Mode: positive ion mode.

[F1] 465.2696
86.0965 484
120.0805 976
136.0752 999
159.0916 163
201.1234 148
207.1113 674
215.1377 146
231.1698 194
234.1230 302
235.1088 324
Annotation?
By mass alone: 120.0805 C8H10N+, 86.0965 C5H12N+. Commonly read as 120.0805 (phenylalanine immonium), 86.0965 (leucine or isoleucine immonium), though other structures fit. Ranked ion formulas (unconfirmed): C23H37N4O6+ (score 0.10, explains 86%). Retention time: 4.0 min.

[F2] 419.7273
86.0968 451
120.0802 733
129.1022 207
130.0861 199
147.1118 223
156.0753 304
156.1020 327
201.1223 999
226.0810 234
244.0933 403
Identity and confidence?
By mass alone: 156.1020 C8H14NO2+, 120.0802 C8H10N+, 86.0968 C5H12N+. Commonly read as 120.0802 (phenylalanine immonium), 86.0968 (leucine or isoleucine immonium), though other structures fit. Retention time: 4.0 min.

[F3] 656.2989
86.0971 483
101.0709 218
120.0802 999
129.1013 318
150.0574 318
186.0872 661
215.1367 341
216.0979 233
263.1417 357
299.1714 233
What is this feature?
By mass alone: 120.0802 C8H10N+, 101.0709 C4H9N2O+. Commonly read as 120.0802 (phenylalanine immonium), though other structures fit. Retention time: 4.1 min.

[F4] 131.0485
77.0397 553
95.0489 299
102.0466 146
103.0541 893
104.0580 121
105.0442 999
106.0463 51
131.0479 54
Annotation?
Losses from the precursor: CO to 103.0541. Tentative composition C9H7O+. Possibly formed in the source. Retention time: 4.2 min.

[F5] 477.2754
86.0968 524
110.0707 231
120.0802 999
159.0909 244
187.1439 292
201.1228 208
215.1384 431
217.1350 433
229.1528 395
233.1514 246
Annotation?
By mass alone: 159.0909 C10H11N2+, 120.0802 C8H10N+, 86.0968 C5H12N+. Commonly read as 159.0909 (tryptophan immonium), 120.0802 (phenylalanine immonium), 86.0968 (leucine or isoleucine immonium), though other structures fit. Retention time: 4.2 min.

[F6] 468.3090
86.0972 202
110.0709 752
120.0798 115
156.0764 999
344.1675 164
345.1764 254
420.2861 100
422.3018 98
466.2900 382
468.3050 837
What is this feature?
By mass alone: 120.0798 C8H10N+. Retention time: 4.6 min.

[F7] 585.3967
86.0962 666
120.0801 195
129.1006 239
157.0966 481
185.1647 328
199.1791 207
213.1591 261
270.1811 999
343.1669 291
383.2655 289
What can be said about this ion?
By mass alone: 120.0801 C8H10N+, 86.0962 C5H12N+. Commonly read as 120.0801 (phenylalanine immonium), 86.0962 (leucine or isoleucine immonium), though other structures fit. Retention time: 4.7 min.

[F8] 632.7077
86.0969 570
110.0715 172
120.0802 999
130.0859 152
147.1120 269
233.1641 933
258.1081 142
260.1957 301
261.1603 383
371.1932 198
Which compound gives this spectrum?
By mass alone: 147.1120 C6H15N2O2+, 120.0802 C8H10N+, 86.0969 C5H12N+. Commonly read as 120.0802 (phenylalanine immonium), 86.0969 (leucine or isoleucine immonium), though other structures fit. Retention time: 4.9 min.

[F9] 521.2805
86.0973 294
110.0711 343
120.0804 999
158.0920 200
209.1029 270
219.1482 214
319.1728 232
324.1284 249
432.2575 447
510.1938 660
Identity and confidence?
By mass alone: 120.0804 C8H10N+. Commonly read as 120.0804 (phenylalanine immonium), though other structures fit. Retention time: 4.9 min.

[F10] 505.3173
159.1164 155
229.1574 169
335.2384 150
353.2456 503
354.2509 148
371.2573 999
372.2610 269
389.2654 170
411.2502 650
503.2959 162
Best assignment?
By mass alone: 159.1164 C12H15+. Retention time: 5.0 min.

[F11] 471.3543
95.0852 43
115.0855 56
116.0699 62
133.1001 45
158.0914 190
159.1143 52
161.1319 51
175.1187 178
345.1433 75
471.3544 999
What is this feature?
By mass alone: 158.0914 C6H12N3O2+, 116.0699 C5H10NO2+, 115.0855 C5H11N2O+. Retention time: 5.1 min.

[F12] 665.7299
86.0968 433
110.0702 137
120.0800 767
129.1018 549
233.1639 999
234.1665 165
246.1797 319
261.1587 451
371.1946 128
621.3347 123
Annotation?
By mass alone: 120.0800 C8H10N+, 110.0702 C5H8N3+, 86.0968 C5H12N+. Commonly read as 120.0800 (phenylalanine immonium), 86.0968 (leucine or isoleucine immonium), though other structures fit. Ranked ion formulas (unconfirmed): C44H93N2O+ (score 0.09, explains 39%). Retention time: 5.1 min.

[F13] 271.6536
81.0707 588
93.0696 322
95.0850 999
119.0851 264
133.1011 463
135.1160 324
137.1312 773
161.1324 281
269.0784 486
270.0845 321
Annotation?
No annotation. Retention time: 5.4 min.

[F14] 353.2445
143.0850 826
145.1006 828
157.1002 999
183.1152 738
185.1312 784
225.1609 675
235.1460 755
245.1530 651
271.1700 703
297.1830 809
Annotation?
By mass alone: 157.1002 C12H13+, 145.1006 C11H13+, 143.0850 C11H11+. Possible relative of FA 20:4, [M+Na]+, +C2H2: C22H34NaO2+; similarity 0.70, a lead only. Retention time: 5.5 min.

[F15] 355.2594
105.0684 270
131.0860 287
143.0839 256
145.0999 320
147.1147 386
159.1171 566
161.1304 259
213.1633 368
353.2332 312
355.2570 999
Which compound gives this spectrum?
By mass alone: 159.1171 C12H15+, 145.0999 C11H13+. Retention time: 5.5 min.

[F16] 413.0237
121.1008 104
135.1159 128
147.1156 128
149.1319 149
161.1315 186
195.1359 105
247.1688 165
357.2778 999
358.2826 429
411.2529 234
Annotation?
By mass alone: 161.1315 C12H17+, 149.1319 C11H17+, 147.1156 C11H15+. Retention time: 6.5 min.

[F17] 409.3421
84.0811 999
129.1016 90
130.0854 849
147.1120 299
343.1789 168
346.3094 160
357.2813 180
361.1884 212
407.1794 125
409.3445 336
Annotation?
C24H45N2O3+; most likely C24H44N2O3 as [M+H]+. No structure assigned. Likely class: Carboxylic acids and derivatives. (p = 0.78). Retention time: 6.7 min.

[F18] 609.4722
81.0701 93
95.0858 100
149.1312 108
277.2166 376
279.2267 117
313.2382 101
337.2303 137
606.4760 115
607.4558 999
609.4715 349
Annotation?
Tentative composition C36H65O7+. This ion alone may not settle the call. Retention time: 7.4 min.

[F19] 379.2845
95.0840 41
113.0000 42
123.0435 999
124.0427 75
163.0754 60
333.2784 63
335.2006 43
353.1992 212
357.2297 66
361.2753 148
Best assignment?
Ranked ion formulas (unconfirmed): C23H39O4+ (score 0.95, explains 44%). Under C23H39O4+: fragments: 333.2784 C22H37O2+, 163.0754 C10H11O2+, 123.0435 C7H7O2+. Retention time: 7.5 min.

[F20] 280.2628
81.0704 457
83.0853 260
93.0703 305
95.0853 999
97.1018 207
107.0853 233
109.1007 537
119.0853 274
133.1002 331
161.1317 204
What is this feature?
A weak lead: FA 18:2 amide, C18H33NO, [M+H]+. (p = 0.65). Retention time: 7.9 min.

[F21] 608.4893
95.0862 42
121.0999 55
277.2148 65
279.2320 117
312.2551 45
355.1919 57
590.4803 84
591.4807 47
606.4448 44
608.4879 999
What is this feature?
Tentative composition C36H66NO6+. This scan alone may not settle the call. Retention time: 8.3 min.

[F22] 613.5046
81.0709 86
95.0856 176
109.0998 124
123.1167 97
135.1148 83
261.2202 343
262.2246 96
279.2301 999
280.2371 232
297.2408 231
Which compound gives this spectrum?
By mass alone: 123.1167 C9H15+, 109.0998 C8H13+, 95.0856 C7H11+. Retention time: 8.4 min.

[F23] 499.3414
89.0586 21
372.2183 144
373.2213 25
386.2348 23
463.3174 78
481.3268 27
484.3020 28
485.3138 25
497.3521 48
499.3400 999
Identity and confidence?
Losses from the precursor: 2 H2O to 463.3174. By mass alone: 89.0586 C4H9O2+. Retention time: 8.5 min.

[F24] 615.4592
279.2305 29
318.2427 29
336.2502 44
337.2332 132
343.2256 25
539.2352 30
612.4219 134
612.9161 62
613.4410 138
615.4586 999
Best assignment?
Tentative composition C36H64NaO6+. The call may need more than this one scan. Retention time: 8.8 min.

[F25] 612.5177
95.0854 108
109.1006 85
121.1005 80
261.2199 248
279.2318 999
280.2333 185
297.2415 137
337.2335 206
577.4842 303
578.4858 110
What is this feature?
C36H70NO6+; most likely C36H66O6 as [M+NH4]+. No structure assigned. (p = 0.75). Retention time: 9.1 min.

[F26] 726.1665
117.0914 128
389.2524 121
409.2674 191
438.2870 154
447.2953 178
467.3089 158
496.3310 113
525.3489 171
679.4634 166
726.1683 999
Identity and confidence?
By mass alone: 117.0914 C6H13O2+. Retention time: 10.5 min.

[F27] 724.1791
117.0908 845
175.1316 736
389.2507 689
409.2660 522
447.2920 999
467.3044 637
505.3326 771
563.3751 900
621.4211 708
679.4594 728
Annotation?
By mass alone: 117.0908 C6H13O2+. Retention time: 10.6 min.

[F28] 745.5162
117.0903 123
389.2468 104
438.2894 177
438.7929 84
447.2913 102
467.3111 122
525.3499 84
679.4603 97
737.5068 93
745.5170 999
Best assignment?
Unknown. Retention time: 11.1 min.

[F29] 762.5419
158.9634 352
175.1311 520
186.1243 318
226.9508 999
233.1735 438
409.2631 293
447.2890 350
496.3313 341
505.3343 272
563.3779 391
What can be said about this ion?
No annotation. Retention time: 11.8 min.

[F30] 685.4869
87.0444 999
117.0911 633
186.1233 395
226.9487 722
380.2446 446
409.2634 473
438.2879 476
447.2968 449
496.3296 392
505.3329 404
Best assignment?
By mass alone: 117.0911 C6H13O2+, 87.0444 C4H7O2+. Retention time: 12.0 min.

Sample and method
Source: Mus musculus
Acquired on: maXis
Study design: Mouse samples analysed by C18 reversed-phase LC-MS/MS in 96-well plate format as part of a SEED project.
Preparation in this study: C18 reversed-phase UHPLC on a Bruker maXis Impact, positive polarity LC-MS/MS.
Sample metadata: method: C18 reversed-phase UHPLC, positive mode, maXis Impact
Dataset: SEED - select analysis files
